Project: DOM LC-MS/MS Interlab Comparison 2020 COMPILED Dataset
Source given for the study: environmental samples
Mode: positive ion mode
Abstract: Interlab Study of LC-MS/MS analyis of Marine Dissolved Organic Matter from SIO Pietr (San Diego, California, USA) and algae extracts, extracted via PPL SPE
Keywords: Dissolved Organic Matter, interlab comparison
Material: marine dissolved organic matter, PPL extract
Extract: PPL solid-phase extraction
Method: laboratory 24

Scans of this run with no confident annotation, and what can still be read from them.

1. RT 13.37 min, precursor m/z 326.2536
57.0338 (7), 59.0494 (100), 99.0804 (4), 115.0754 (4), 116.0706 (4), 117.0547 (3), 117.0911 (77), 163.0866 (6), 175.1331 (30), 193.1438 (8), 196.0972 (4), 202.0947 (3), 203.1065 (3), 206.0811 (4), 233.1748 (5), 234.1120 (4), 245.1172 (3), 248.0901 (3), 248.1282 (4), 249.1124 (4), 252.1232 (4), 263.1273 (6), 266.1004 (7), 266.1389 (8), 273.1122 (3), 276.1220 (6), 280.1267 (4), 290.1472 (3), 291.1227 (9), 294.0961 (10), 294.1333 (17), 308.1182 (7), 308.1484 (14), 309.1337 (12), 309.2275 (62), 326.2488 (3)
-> [M+NH4]+ of C15H32O6; probably PPG (5), CC(O)COC(C)COC(C)COC(C)COC(C)CO or a near isomer. Likely class: Organooxygen compounds.
Peak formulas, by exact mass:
309.2275 C15H33O6+ (NH3 lost)
233.1748 C12H25O4+ (C3H11NO2 lost)
193.1438 C9H21O4+
175.1331 C9H19O3+
117.0911 C6H13O2+
59.0494 C3H7O+
57.0338 C3H5O+
Ranked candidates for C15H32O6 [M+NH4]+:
PPG (5), CC(O)COC(C)COC(C)COC(C)COC(C)CO: 28%
OCCCOCCCOCCCOCCCOCCCO: 9%
not listed: 63%

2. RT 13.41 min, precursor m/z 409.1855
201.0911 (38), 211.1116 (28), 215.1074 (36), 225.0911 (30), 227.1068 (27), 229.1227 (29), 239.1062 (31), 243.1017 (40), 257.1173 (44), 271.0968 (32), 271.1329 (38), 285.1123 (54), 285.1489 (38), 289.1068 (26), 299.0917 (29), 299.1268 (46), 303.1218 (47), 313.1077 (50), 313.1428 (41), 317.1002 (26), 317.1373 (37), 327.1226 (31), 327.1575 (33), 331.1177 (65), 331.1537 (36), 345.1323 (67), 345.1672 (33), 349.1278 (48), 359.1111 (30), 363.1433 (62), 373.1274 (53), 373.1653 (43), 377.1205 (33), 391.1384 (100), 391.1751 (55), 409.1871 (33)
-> C21H29O8+; most likely C21H28O8 as [M+H]+. No structure assigned.
Peak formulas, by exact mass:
409.1871 precursor
391.1751 C21H27O7+ (H2O lost)
373.1653 C21H25O6+ (2 H2O lost)
363.1433 C19H23O7+ (C2H6O lost)
349.1278 C18H21O7+ (C3H8O lost)
331.1537 C19H23O5+ (C2H6O3 lost)
331.1177 C18H19O6+ (C3H10O2 lost)
327.1226 C19H19O5+ (C2H10O3 lost)
313.1428 C19H21O4+ (C2H8O4 lost)
313.1077 C18H17O5+ (C3H12O3 lost)
289.1068 C16H17O5+
285.1489 C18H21O3+
271.1329 C17H19O3+
257.1173 C16H17O3+
243.1017 C15H15O3+
229.1227 C15H17O2+
227.1068 C15H15O2+
215.1074 C14H15O2+
211.1116 C15H15O+
201.0911 C13H13O2+

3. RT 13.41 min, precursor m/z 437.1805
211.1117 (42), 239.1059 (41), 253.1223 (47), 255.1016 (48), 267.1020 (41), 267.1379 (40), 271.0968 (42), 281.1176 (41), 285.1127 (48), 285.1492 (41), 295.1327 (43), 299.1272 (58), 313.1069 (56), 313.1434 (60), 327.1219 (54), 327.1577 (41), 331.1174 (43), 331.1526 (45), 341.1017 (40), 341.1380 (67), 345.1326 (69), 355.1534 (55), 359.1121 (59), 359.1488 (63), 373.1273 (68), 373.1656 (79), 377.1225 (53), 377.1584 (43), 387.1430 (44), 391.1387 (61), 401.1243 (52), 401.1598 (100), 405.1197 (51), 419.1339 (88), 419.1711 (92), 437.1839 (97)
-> C22H29O9+; most likely C22H28O9 as [M+H]+. No structure assigned.
Peak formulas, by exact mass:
437.1839 precursor
419.1711 C22H27O8+ (H2O lost)
401.1598 C22H25O7+ (2 H2O lost)
391.1387 C20H23O8+ (C2H6O lost)
387.1430 C21H23O7+ (CH6O2 lost)
377.1225 C19H21O8+ (C3H8O lost)
373.1656 C21H25O6+ (CH2O2 + H2O lost)
373.1273 C20H21O7+ (C2H8O2 lost)
359.1488 C20H23O6+ (C2H6O3 lost)
359.1121 C19H19O7+ (C3H10O2 lost)
355.1534 C21H23O5+ (CH6O4 lost)
345.1326 C19H21O6+ (C3H8O3 lost)
341.1380 C20H21O5+ (C2H8O4 lost)
341.1017 C19H17O6+ (C3H12O3 lost)
331.1174 C18H19O6+
313.1434 C19H21O4+
299.1272 C18H19O4+
295.1327 C19H19O3+
285.1492 C18H21O3+
285.1127 C17H17O4+
271.0968 C16H15O4+
267.1379 C18H19O2+
255.1016 C16H15O3+
253.1223 C17H17O2+
239.1059 C16H15O2+
211.1117 C15H15O+

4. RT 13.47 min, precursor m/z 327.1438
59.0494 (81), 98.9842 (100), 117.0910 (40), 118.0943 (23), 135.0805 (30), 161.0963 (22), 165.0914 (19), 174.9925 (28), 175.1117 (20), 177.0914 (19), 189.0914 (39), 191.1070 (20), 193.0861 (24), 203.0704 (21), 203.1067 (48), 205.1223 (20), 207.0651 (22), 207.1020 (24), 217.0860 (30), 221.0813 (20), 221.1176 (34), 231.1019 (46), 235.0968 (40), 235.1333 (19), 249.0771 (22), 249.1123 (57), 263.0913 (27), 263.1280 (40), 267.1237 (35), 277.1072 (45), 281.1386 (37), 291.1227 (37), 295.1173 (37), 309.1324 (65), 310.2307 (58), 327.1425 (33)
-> C16H23O7+; most likely C16H22O7 as [M+H]+. No structure assigned.
Peak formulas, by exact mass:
327.1425 precursor
295.1173 C15H19O6+ (CH4O lost)
291.1227 C16H19O5+ (2 H2O lost)
281.1386 C15H21O5+ (CH2O2 lost)
277.1072 C15H17O5+ (CH6O2 lost)
267.1237 C14H19O5+ (C2H4O2 lost)
263.1280 C15H19O4+ (CH2O2 + H2O lost)
263.0913 C14H15O5+ (C2H8O2 lost)
249.1123 C14H17O4+ (C2H6O3 lost)
235.1333 C14H19O3+ (C2H4O4 lost)
235.0968 C13H15O4+ (C3H8O3 lost)
231.1019 C14H15O3+ (C2H8O4 lost)
221.1176 C13H17O3+
221.0813 C12H13O4+
217.0860 C13H13O3+
207.1020 C12H15O3+
207.0651 C11H11O4+
205.1223 C13H17O2+
203.1067 C13H15O2+
193.0861 C11H13O3+
191.1070 C12H15O2+
189.0914 C12H13O2+
177.0914 C11H13O2+
175.1117 C12H15O+
165.0914 C10H13O2+
161.0963 C11H13O+
135.0805 C9H11O+
117.0910 C6H13O2+
59.0494 C3H7O+

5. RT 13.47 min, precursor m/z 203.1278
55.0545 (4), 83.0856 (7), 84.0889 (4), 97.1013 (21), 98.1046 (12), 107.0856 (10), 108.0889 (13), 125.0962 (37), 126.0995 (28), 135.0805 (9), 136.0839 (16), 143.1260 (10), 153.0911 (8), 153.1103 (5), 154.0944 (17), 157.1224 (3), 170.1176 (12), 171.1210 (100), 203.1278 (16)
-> The ion is C10H19O4+. Some main peaks are unassigned, so the spectrum may be mixed.

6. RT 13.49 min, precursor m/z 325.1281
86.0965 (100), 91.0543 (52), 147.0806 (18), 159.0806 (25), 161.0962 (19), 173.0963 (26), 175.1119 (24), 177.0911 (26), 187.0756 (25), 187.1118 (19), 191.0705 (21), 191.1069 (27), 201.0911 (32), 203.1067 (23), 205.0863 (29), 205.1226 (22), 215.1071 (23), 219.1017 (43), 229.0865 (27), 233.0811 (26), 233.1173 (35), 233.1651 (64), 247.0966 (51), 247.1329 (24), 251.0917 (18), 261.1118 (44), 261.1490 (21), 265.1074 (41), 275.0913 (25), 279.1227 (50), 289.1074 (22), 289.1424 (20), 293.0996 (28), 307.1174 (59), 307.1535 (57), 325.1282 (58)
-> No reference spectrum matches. Formula: undetermined. Precursor loses H2O to 307.1174, CH2O2 to 279.1227, C2H4O2 to 265.1074, CH2O2 + H2O to 261.1118. Fragments with one fitting formula: 91.0543 C7H7+, 86.0965 C5H12N+.

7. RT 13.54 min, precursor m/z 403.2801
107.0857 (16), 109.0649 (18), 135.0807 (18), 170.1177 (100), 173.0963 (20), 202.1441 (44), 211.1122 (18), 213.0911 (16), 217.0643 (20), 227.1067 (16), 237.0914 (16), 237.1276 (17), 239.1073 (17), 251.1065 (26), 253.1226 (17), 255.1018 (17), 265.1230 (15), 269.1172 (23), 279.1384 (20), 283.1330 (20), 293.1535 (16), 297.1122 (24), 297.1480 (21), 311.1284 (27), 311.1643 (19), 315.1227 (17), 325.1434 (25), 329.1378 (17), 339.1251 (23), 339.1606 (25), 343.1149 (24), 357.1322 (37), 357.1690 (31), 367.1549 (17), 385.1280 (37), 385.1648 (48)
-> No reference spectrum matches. Formula: undetermined. Fragments with one fitting formula: 170.1177 C9H16NO2+, 135.0807 C9H11O+, 109.0649 C7H9O+, 107.0857 C8H11+.

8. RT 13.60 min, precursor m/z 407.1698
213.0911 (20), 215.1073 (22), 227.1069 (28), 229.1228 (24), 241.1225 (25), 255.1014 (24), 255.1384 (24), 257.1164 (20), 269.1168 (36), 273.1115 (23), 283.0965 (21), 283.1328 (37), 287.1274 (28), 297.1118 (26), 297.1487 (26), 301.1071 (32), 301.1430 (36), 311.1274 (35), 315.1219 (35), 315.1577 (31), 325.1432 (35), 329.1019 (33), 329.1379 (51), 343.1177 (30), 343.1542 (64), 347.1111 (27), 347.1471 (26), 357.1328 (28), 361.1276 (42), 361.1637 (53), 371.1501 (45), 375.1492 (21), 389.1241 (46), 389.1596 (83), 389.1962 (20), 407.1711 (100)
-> C21H27O8+; most likely C21H26O8 as [M+H]+. No structure assigned.
Peak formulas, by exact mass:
407.1711 precursor
389.1596 C21H25O7+ (H2O lost)
371.1501 C21H23O6+ (2 H2O lost)
361.1276 C19H21O7+ (C2H6O lost)
357.1328 C20H21O6+ (CH6O2 lost)
343.1542 C20H23O5+ (CH2O2 + H2O lost)
343.1177 C19H19O6+ (C2H8O2 lost)
329.1379 C19H21O5+ (C2H6O3 lost)
329.1019 C18H17O6+ (C3H10O2 lost)
325.1432 C20H21O4+ (CH6O4 lost)
311.1274 C19H19O4+ (C2H8O4 lost)
301.1430 C18H21O4+
301.1071 C17H17O5+
297.1487 C19H21O3+
297.1118 C18H17O4+
287.1274 C17H19O4+
283.1328 C18H19O3+
273.1115 C16H17O4+
269.1168 C17H17O3+
255.1384 C17H19O2+
255.1014 C16H15O3+
241.1225 C16H17O2+
229.1228 C15H17O2+
227.1069 C15H15O2+
215.1073 C14H15O2+
213.0911 C14H13O2+

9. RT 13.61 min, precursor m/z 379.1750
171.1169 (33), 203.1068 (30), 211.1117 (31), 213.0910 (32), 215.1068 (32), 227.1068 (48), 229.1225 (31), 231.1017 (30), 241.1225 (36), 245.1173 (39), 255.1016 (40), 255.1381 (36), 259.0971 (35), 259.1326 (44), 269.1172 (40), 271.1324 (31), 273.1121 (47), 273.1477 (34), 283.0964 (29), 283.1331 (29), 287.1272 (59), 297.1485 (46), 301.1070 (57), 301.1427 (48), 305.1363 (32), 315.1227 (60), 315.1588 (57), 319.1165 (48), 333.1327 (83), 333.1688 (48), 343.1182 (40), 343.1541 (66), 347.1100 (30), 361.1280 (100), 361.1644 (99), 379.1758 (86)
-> C20H27O7+; most likely C20H26O7 as [M+H]+. No structure assigned.
Peak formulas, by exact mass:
379.1758 precursor
361.1644 C20H25O6+ (H2O lost)
343.1541 C20H23O5+ (2 H2O lost)
333.1327 C18H21O6+ (C2H6O lost)
315.1588 C19H23O4+ (CH2O2 + H2O lost)
315.1227 C18H19O5+ (C2H8O2 lost)
301.1427 C18H21O4+ (C2H6O3 lost)
301.1070 C17H17O5+ (C3H10O2 lost)
297.1485 C19H21O3+ (CH6O4 lost)
287.1272 C17H19O4+ (C3H8O3 lost)
283.1331 C18H19O3+ (C2H8O4 lost)
283.0964 C17H15O4+ (C3H12O3 lost)
273.1121 C16H17O4+
271.1324 C17H19O3+
269.1172 C17H17O3+
259.1326 C16H19O3+
259.0971 C15H15O4+
255.1381 C17H19O2+
245.1173 C15H17O3+
241.1225 C16H17O2+
231.1017 C14H15O3+
229.1225 C15H17O2+
227.1068 C15H15O2+
215.1068 C14H15O2+
213.0910 C14H13O2+
211.1117 C15H15O+
203.1068 C13H15O2+
171.1169 C13H15+

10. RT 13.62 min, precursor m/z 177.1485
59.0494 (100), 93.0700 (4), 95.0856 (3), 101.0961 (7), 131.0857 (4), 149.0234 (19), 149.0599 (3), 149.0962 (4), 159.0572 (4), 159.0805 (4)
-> C9H21O3+; most likely C9H20O3 as [M+H]+. No structure assigned.
Peak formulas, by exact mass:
101.0961 C6H13O+ (C3H8O2 lost)
93.0700 C7H9+ (C2H12O3 lost)
59.0494 C3H7O+

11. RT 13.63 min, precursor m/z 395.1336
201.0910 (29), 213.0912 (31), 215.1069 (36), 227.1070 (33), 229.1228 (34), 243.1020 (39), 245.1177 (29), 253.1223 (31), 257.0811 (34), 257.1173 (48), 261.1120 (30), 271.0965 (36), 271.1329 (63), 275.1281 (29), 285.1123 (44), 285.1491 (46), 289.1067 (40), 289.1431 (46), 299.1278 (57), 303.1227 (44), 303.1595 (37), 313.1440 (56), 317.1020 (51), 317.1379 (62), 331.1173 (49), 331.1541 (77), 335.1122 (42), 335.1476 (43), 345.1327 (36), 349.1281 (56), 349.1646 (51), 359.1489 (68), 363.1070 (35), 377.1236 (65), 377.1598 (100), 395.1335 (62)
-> C19H23O9+; most likely C19H22O9 as [M+H]+. No structure assigned.
Peak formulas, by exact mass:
395.1335 precursor
377.1236 C19H21O8+ (H2O lost)
363.1070 C18H19O8+ (CH4O lost)
349.1281 C18H21O7+ (CH2O2 lost)
335.1122 C17H19O7+ (C2H4O2 lost)
331.1173 C18H19O6+ (CH2O2 + H2O lost)
317.1379 C18H21O5+ (CH2O4 lost)
317.1020 C17H17O6+ (C2H6O3 lost)
303.1227 C17H19O5+ (C2H4O4 lost)
299.1278 C18H19O4+ (CH4O5 lost)
289.1431 C17H21O4+
289.1067 C16H17O5+
285.1123 C17H17O4+
275.1281 C16H19O4+
271.1329 C17H19O3+
271.0965 C16H15O4+
261.1120 C15H17O4+
257.1173 C16H17O3+
257.0811 C15H13O4+
253.1223 C17H17O2+
245.1177 C15H17O3+
243.1020 C15H15O3+
229.1228 C15H17O2+
227.1070 C15H15O2+
215.1069 C14H15O2+
213.0912 C14H13O2+
201.0910 C13H13O2+

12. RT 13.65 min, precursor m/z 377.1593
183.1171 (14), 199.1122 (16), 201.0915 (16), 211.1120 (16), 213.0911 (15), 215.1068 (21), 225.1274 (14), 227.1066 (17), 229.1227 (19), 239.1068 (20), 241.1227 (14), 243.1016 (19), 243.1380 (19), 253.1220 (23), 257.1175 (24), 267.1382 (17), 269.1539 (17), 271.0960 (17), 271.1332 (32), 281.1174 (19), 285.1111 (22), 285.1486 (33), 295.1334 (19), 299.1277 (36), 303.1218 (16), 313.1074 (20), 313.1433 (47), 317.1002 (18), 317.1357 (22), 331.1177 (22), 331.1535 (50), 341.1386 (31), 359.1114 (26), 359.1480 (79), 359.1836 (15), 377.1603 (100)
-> C20H25O7+; most likely C20H24O7 as [M+H]+. No structure assigned.
Peak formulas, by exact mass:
377.1603 precursor
341.1386 C20H21O5+ (2 H2O lost)
331.1535 C19H23O5+ (CH2O2 lost)
331.1177 C18H19O6+ (C2H6O lost)
313.1433 C19H21O4+ (CH2O2 + H2O lost)
313.1074 C18H17O5+ (C2H8O2 lost)
299.1277 C18H19O4+ (C2H6O3 lost)
295.1334 C19H19O3+ (CH6O4 lost)
285.1486 C18H21O3+ (C2H4O4 lost)
281.1174 C18H17O3+ (C2H8O4 lost)
271.1332 C17H19O3+
271.0960 C16H15O4+
269.1539 C18H21O2+
267.1382 C18H19O2+
257.1175 C16H17O3+
253.1220 C17H17O2+
243.1380 C16H19O2+
243.1016 C15H15O3+
241.1227 C16H17O2+
239.1068 C16H15O2+
229.1227 C15H17O2+
227.1066 C15H15O2+
225.1274 C16H17O+
215.1068 C14H15O2+
213.0911 C14H13O2+
211.1120 C15H15O+
201.0915 C13H13O2+
199.1122 C14H15O+
183.1171 C14H15+

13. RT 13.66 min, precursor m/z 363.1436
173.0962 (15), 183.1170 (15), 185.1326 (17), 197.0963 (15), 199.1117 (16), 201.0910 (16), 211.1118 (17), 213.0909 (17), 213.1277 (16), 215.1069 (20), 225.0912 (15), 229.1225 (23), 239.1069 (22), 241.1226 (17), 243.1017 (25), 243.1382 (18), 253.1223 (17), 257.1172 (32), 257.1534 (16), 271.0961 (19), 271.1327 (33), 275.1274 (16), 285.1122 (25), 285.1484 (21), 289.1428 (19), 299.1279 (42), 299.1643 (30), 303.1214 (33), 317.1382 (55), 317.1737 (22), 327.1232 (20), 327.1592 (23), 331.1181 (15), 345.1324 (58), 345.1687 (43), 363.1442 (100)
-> The ion is C19H23O7+. Possibly formed in the source.
Peak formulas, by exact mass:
363.1442 precursor
331.1181 C18H19O6+ (CH4O lost)
327.1232 C19H19O5+ (2 H2O lost)
317.1382 C18H21O5+ (CH2O2 lost)
299.1279 C18H19O4+ (CH2O2 + H2O lost)
289.1428 C17H21O4+ (C2H2O3 lost)
285.1484 C18H21O3+ (CH2O4 lost)
285.1122 C17H17O4+ (C2H6O3 lost)
275.1274 C16H19O4+ (C3H4O3 lost)
271.1327 C17H19O3+ (C2H4O4 lost)
271.0961 C16H15O4+ (C3H8O3 lost)
257.1534 C17H21O2+
257.1172 C16H17O3+
253.1223 C17H17O2+
243.1382 C16H19O2+
243.1017 C15H15O3+
241.1226 C16H17O2+
239.1069 C16H15O2+
229.1225 C15H17O2+
225.0912 C15H13O2+
215.1069 C14H15O2+
213.1277 C15H17O+
213.0909 C14H13O2+
211.1118 C15H15O+
201.0910 C13H13O2+
199.1117 C14H15O+
197.0963 C14H13O+
185.1326 C14H17+
183.1170 C14H15+
173.0962 C12H13O+

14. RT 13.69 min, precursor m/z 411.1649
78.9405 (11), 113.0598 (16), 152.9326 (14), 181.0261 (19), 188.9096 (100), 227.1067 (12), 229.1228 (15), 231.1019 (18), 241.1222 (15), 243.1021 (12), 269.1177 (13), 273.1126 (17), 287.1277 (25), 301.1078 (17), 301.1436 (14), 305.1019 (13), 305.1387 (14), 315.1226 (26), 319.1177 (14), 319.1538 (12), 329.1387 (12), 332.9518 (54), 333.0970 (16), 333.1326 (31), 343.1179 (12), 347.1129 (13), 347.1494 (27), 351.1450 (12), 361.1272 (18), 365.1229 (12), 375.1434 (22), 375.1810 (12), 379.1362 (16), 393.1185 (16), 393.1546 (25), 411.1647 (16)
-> C20H27O9+; most likely C20H26O9 as [M+H]+. No structure assigned.
Peak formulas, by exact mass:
411.1647 precursor
393.1546 C20H25O8+ (H2O lost)
375.1434 C20H23O7+ (2 H2O lost)
365.1229 C18H21O8+ (C2H6O lost)
351.1450 C18H23O7+ (C2H4O2 lost)
347.1494 C19H23O6+ (CH2O2 + H2O lost)
347.1129 C18H19O7+ (C2H8O2 lost)
343.1179 C19H19O6+ (CH8O3 lost)
333.1326 C18H21O6+ (C2H6O3 lost)
333.0970 C17H17O7+ (C3H10O2 lost)
329.1387 C19H21O5+ (CH6O4 lost)
319.1538 C18H23O5+ (C2H4O4 lost)
319.1177 C17H19O6+ (C3H8O3 lost)
315.1226 C18H19O5+ (C2H8O4 lost)
305.1387 C17H21O5+
305.1019 C16H17O6+
301.1436 C18H21O4+
301.1078 C17H17O5+
287.1277 C17H19O4+
273.1126 C16H17O4+
269.1177 C17H17O3+
243.1021 C15H15O3+
241.1222 C16H17O2+
231.1019 C14H15O3+
229.1228 C15H17O2+
227.1067 C15H15O2+
113.0598 C6H9O2+

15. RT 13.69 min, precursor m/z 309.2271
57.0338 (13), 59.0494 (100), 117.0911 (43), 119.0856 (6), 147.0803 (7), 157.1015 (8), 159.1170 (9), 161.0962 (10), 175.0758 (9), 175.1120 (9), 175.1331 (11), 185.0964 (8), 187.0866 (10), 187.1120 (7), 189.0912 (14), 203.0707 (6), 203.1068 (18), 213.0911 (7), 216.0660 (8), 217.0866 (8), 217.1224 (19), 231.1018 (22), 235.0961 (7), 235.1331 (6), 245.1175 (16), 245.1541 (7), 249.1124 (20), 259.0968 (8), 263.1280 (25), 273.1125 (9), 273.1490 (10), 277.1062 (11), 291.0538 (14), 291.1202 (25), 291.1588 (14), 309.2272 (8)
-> C15H33O6+; most likely C15H32O6 as [M+H]+. No structure assigned.

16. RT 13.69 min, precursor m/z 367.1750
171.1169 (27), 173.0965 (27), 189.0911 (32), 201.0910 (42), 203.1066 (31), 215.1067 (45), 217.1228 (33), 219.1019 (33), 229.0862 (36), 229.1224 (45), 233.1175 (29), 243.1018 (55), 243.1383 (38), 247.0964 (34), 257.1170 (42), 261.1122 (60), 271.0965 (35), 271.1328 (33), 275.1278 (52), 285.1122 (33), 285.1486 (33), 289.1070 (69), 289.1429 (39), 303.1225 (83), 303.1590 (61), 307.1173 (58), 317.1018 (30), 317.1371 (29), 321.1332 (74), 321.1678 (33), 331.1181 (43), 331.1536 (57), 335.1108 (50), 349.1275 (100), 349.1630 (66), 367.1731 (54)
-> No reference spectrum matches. Formula: undetermined. Precursor loses 2 H2O to 331.1536, C2H6O to 321.1332, CH2O2 + H2O to 303.1590. Fragments with one fitting formula: 171.1169 C13H15+.
